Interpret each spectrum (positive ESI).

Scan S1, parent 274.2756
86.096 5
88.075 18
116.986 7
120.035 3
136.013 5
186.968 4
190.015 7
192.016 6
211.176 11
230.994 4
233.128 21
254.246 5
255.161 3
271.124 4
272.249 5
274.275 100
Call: Best ion formula, uncertain: C16H36NO2+. A better scan would help confirm this. RT 690 s.

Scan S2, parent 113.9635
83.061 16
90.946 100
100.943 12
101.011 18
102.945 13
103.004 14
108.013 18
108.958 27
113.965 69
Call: Likely inorganic or metal-containing ion. Estimated probability 0.80. RT 735 s.

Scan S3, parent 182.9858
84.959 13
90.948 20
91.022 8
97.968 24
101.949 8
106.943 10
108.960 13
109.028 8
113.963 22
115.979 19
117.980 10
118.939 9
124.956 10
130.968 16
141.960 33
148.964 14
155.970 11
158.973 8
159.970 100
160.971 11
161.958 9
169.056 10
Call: Likely inorganic or metal-containing ion. Estimated probability 0.65. RT 737 s.

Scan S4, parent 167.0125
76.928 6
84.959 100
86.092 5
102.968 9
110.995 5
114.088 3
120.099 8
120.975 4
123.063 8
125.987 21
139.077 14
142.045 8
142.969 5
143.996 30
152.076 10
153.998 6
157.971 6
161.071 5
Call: Likely inorganic or metal-containing ion. Estimated probability 0.80. RT 742 s.

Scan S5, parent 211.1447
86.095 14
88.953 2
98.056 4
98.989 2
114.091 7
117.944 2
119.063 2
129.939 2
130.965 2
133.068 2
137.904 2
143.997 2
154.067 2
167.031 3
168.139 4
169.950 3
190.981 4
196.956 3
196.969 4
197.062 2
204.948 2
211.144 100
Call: Best ion formula, uncertain: C11H19N2O2+. RT 744 s.

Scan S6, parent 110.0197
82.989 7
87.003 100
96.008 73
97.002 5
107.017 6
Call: Likely magnesium adduct ion: MgC2H7O2Na+. A better scan would help confirm this. Estimated probability 0.80. RT 753 s.

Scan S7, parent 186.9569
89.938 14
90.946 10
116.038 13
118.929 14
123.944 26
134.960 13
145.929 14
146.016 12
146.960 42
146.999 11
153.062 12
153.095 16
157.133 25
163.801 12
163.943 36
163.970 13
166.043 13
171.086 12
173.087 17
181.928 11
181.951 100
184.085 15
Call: Likely inorganic or metal-containing ion. Estimated probability 0.65. RT 758 s.

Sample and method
Source given for the study: Homo sapiens
MS platform: maXis
Medium: reinforced clostridial medium
Setting: anaerobic
Method: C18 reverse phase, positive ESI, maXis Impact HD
Material: culture supernatant
Extract: SPE, 100% methanol elution
Project: HMP cultures full set
Tags: bacteria, cultures, gut
